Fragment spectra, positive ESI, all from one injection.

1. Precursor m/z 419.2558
- major (above 15% of base peak): 57.0707 [C4H9+] 69.0705 [C5H9+] 71.0862 [C5H11+] 85.1018 [C6H13+] 95.0861 [C7H11+] 104.1073 117.0702 [C9H9+] 149.0237 343.1600 345.1775 345.2108 387.2334
- minor (below 15%): 55.0549 [C4H7+] 59.0499 [C3H7O+] 67.0551 [C5H7+] 81.0706 [C6H9+] 83.0862 [C6H11+] 86.0968 89.0602 91.0546 [C7H7+] 97.1019 [C7H13+] 123.1168 [C9H15+] 135.1171 [C10H15+] 168.0352 238.2137 278.2095 339.2621 343.1965
Annotation: Best ion formula, uncertain: C23H40KO4+. Another ion of the same compound would help confirm this. Retention 1746 s.

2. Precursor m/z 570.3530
- major (above 15% of base peak): 86.0970 [C5H12N+] 104.1075 [C5H14NO+] 146.9818 [C2H5NaO4P+] 511.2800 [C25H45NaO7P+ (loss of C3H9N)]
- minor (below 15%): 365.3051 512.2838
Annotation: Tentatively the lipid LPC 20:2 (C28H54NO7P, [M+Na]+). Retention 1747 s.

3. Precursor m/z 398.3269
- major (above 15% of base peak): 57.0707 [C4H9+] 59.0500 [C3H7O+] 69.0707 [C5H9+] 71.0861 [C5H11+] 81.0704 [C6H9+] 83.0861 [C6H11+] 93.0705 [C7H9+] 95.0861 [C7H11+] 101.0602 [C5H9O2+] 109.1015 [C8H13+] 111.1173 [C8H15+] 117.0912 [C6H13O2+] 121.1015 [C9H13+] 135.1171 [C10H15+] 271.2417 289.2528 [C20H33O+]
- minor (below 15%): 55.0551 [C4H7+] 85.1015 [C6H13+] 97.1015 [C7H13+] 107.0858 [C8H11+] 112.1205 123.1173 [C9H15+] 131.0861 [C10H11+] 133.1012 [C10H13+] 145.1015 [C11H13+] 149.1324 [C11H17+] 173.1330 [C13H17+] 304.8679
Annotation: Tentatively the lipid MG 20:3 (C23H40O4, [M+NH4]+). Retention 1748 s.

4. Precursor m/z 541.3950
- major (above 15% of base peak): 59.0500 [C3H7O+] 89.0604 [C4H9O2+] 101.0602 [C5H9O2+] 117.0912 [C6H13O2+] 133.0859 [C6H13O3+]
- minor (below 15%): 57.0343 [C3H5O+] 104.1074 177.1131 [C8H17O4+]
Annotation: Likely PPG (9), CC(O)COC(C)COC(C)COC(C)COC(C)COC(C)COC(C)COC(C)COC(C)CO or a close isomer (C27H56O10, [M+H]+). Class: Organooxygen compounds. Retention 1748 s.
Structure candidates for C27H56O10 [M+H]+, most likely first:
- PPG (9), CC(O)COC(C)COC(C)COC(C)COC(C)COC(C)COC(C)COC(C)COC(C)CO 0.50
- not listed 0.50

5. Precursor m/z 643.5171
- major (above 15% of base peak): 104.1073 [C5H14NO+] 262.2530 [C18H32N+] 280.2636 [C18H34NO+] 500.4835 [C34H62NO+] 518.4927
- minor (below 15%): 59.0499 [C3H7O+] 83.0862 [C6H11+] 89.0601 359.1944 501.4840 518.3597 542.2592
Annotation: [M+H]+ of C36H71N2O5P; a weak lead is CCCCCCCCCC=CCCC=CC(O)C(COP(=O)(O)CCN)NC(=O)CCCCCCCCCCCCCCC or something close to it. Class: Sphingolipids. Retention 1749 s.
Structure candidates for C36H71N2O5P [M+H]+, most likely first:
- CCCCCCCCCC=CCCC=CC(O)C(COP(=O)(O)CCN)NC(=O)CCCCCCCCCCCCCCC 0.36
- not listed 0.64

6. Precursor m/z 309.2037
- major (above 15% of base peak): 59.0500 [C3H7O+] 309.2034 [precursor]
- minor (below 15%): 57.0343 [C3H5O+] 66.9896 69.0704 [C5H9+] 81.0705 [C6H9+] 83.0859 [C6H11+] 95.0858 [C7H11+] 111.0420 [C4H8NaO2+] 117.0914 [C6H13O2+] 181.0865 221.1513 [C12H22NaO2+ (loss of C4H8O2)] 294.8363 295.2126 307.1354
Annotation: [M+Na]+ of C16H30O4; best candidate, uncertain: 2,2,4-Trimethyl-1,3-pentadienol diisobutyrate, CC(C)C(=O)OCC(C)(C)C(OC(=O)C(C)C)C(C)C. Retention 1749 s.
Structure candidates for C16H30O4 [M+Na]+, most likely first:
- 2,2,4-Trimethyl-1,3-pentadienol diisobutyrate, CC(C)C(=O)OCC(C)(C)C(OC(=O)C(C)C)C(C)C 0.51
- not listed 0.49

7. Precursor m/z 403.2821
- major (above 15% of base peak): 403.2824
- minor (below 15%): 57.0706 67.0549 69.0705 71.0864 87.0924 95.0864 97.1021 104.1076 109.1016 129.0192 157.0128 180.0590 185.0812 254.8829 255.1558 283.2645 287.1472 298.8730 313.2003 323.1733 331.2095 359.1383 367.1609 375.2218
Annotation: The ion is C23H40NaO4+. Another ion of the same compound would help confirm this. Retention 1749 s.

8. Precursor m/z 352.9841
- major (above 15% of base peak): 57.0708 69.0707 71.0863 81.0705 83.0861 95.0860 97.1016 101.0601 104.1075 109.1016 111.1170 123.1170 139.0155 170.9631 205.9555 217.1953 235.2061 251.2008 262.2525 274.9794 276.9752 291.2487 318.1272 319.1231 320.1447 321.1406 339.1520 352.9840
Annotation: Small ions: 123.1170 C9H15+, 111.1170 C8H15+, 109.1016 C8H13+, 104.1075 C5H14NO+, 101.0601 C5H9O2+, 97.1016 C7H13+, 95.0860 C7H11+, 83.0861 C6H11+, 81.0705 C6H9+, 71.0863 C5H11+, 69.0707 C5H9+. Commonly read as 104.1075 (choline), though other structures fit. Retention 1750 s.

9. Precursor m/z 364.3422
- major (above 15% of base peak): 57.0707 [C4H9+] 71.0862 [C5H11+] 89.0602 133.0860 151.0965 [C6H15O4+]
- minor (below 15%): 69.0705 [C5H9+] 81.0703 [C6H9+] 83.0862 [C6H11+] 85.1017 [C6H13+] 90.9773 95.0859 [C7H11+] 97.1015 [C7H13+] 101.0601 [C5H9O2+] 107.0706 [C4H11O3+] 109.1016 [C8H13+] 135.1170 [C10H15+] 266.2481 [C17H32NO+ (loss of C3H14O3)] 267.2515 270.8759 302.2263 303.2277 304.2227 317.1273 319.1410 338.8008
Annotation: [M+NH4]+ of C20H42O4; a weak lead is 2-[2-(2-tetradecoxyethoxy)ethoxy]ethanol, CCCCCCCCCCCCCCOCCOCCOCCO or something close to it. Class: Organooxygen compounds. Retention 1750 s.
Structure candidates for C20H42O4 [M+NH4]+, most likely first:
- 2-[2-(2-tetradecoxyethoxy)ethoxy]ethanol, CCCCCCCCCCCCCCOCCOCCOCCO 0.59
- not listed 0.41

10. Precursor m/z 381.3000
- major (above 15% of base peak): 57.0707 [C4H9+] 59.0500 [C3H7O+] 67.0549 [C5H7+] 69.0706 [C5H9+] 71.0862 [C5H11+] 79.0549 [C6H7+] 81.0705 [C6H9+] 83.0862 [C6H11+] 93.0704 [C7H9+] 95.0860 [C7H11+] 97.1018 [C7H13+] 105.0705 [C8H9+] 107.0860 [C8H11+] 109.1013 [C8H13+] 121.1015 [C9H13+] 123.1171 [C9H15+] 131.0859 [C10H11+] 133.1014 [C10H13+] 135.1171 [C10H15+] 145.1010 [C11H13+] 149.1328 [C11H17+] 173.1329 [C13H17+] 187.1487 [C14H19+] 271.2426 [C20H31+] 272.8734 289.2527 [C20H33O+ (loss of C3H8O3)] 340.7984 364.3564
Annotation: Likely the lipid MG 20:3 (C23H40O4, [M+H]+). Retention 1751 s.

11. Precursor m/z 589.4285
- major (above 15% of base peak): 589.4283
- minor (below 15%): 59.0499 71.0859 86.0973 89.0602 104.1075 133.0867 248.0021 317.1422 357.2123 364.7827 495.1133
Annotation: Small ions: 133.0867 C6H13O3+, 104.1075 C5H14NO+, 89.0602 C4H9O2+, 86.0973 C5H12N+, 71.0859 C5H11+, 59.0499 C3H7O+. Commonly read as 104.1075 (choline), 89.0602 (polyethylene glycol unit), though other structures fit. Retention 1751 s.

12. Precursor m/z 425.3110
- major (above 15% of base peak): 59.0500 [C3H7O+] 117.0914 [C6H13O2+]
- minor (below 15%): 57.0343 [C3H5O+] 66.9214 89.0602 [C4H9O2+ (*COC(C)CO)] 101.0602 [C5H9O2+] 104.1075 365.1946
Annotation: [M+H]+ of C21H44O8, probably PPG (7), CC(O)COC(C)COC(C)COC(C)COC(C)COC(C)COC(C)CO. Class: Organooxygen compounds. Retention 1753 s.
Structure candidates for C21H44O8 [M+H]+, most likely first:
- PPG (7), CC(O)COC(C)COC(C)COC(C)COC(C)COC(C)COC(C)CO 0.71
- not listed 0.29

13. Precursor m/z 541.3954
- major (above 15% of base peak): 59.0499 [C3H7O+] 89.0601 [C4H9O2+] 101.0603 [C5H9O2+] 117.0912 [C6H13O2+]
- minor (below 15%): 57.0343 [C3H5O+] 104.1075 133.0860 [C6H13O3+]
Annotation: Likely PPG (9), CC(O)COC(C)COC(C)COC(C)COC(C)COC(C)COC(C)COC(C)COC(C)CO or a close isomer (C27H56O10, [M+H]+). Class: Organooxygen compounds. Retention 1754 s.
Structure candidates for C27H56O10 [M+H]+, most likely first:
- PPG (9), CC(O)COC(C)COC(C)COC(C)COC(C)COC(C)COC(C)COC(C)COC(C)CO 0.49
- not listed 0.51

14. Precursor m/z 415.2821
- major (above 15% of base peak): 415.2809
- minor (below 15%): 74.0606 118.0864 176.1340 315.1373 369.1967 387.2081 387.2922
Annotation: Best ion formula, uncertain: C24H40NaO4+. This scan alone may not settle the call. Retention 1755 s.

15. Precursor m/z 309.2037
- major (above 15% of base peak): 59.0500 [C3H7O+] 309.2035 [precursor]
- minor (below 15%): 57.0343 [C3H5O+] 57.0706 [C4H9+] 66.9895 69.0704 [C5H9+] 86.0968 95.0857 [C7H11+] 111.0420 [C4H8NaO2+] 111.1171 [C8H15+] 117.0913 [C6H13O2+] 181.0857 221.1510 280.8493 294.8362 295.2120 307.1356
Annotation: C16H30NaO4+; most likely C16H30O4 as [M+Na]+. No structure assigned. Retention 1755 s.
Structure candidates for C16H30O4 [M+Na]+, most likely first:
- 3-butanoyloxydodecanoic acid, CCCCCCCCCC(CC(=O)O)OC(=O)CCC 0.11
- not listed 0.89

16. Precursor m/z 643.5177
- major (above 15% of base peak): 104.1074 [C5H14NO+] 262.2531 [C18H32N+] 280.2619 500.4830 [C34H62NO+] 518.4938 [C34H64NO2+]
- minor (below 15%): 59.0499 [C3H7O+] 81.0706 [C6H9+] 89.0604 95.0862 [C7H11+] 501.4832 542.2574
Annotation: [M+H]+ of C36H71N2O5P; a weak lead is CCCCCCCCCC=CCCC=CC(O)C(COP(=O)(O)CCN)NC(=O)CCCCCCCCCCCCCCC or something close to it. Class: Sphingolipids. Retention 1755 s.
Structure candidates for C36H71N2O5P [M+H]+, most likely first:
- CCCCCCCCCC=CCCC=CC(O)C(COP(=O)(O)CCN)NC(=O)CCCCCCCCCCCCCCC 0.37
- not listed 0.63

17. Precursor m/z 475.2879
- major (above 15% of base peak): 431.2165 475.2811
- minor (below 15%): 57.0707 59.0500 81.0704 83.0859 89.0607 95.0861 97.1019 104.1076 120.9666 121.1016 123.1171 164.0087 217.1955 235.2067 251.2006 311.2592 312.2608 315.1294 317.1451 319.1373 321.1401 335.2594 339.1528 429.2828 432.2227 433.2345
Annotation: Precursor loses CH2O2 to 429.2828. Small ions: 123.1171 C9H15+, 121.1016 C9H13+, 104.1076 C5H14NO+, 97.1019 C7H13+, 95.0861 C7H11+, 83.0859 C6H11+, 81.0704 C6H9+, 59.0500 C3H7O+, 57.0707 C4H9+. Commonly read as 104.1076 (choline), though other structures fit. Retention 1755 s.

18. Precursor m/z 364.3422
- major (above 15% of base peak): 57.0707 [C4H9+] 71.0862 [C5H11+] 85.1017 [C6H13+] 89.0602 133.0860 151.0966 [C6H15O4+] 338.8005
- minor (below 15%): 67.0549 [C5H7+] 69.0706 [C5H9+] 81.0704 [C6H9+] 83.0861 [C6H11+] 90.9772 95.0859 [C7H11+] 97.1017 [C7H13+] 101.0599 [C5H9O2+] 107.0709 [C4H11O3+] 109.1014 [C8H13+] 111.1172 [C8H15+] 144.9978 266.2477 [C17H32NO+ (loss of C3H14O3)] 267.2517 270.8770 274.8723 302.2252 303.2278 304.2222 317.1254 319.1428
Annotation: [M+NH4]+ of C20H42O4; a weak lead is 2-[2-(2-tetradecoxyethoxy)ethoxy]ethanol, CCCCCCCCCCCCCCOCCOCCOCCO or something close to it. Class: Organooxygen compounds. Retention 1756 s.
Structure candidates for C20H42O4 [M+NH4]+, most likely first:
- 2-[2-(2-tetradecoxyethoxy)ethoxy]ethanol, CCCCCCCCCCCCCCOCCOCCOCCO 0.59
- not listed 0.41

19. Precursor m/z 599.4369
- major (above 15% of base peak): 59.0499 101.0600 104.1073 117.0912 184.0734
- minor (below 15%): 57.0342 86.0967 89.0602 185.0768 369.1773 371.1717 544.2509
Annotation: Small ions: 117.0912 C6H13O2+, 104.1073 C5H14NO+, 101.0600 C5H9O2+, 89.0602 C4H9O2+, 86.0967 C5H12N+, 59.0499 C3H7O+, 57.0342 C3H5O+. Commonly read as 104.1073 (choline), though other structures fit. Retention 1757 s.

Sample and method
Source: Bathymodiolus puteoserpentis
Acquired on: Q Exactive
Preparation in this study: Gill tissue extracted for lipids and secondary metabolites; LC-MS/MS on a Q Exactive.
Material: gill tissue
Study: Bathymodiolus comp
Accession: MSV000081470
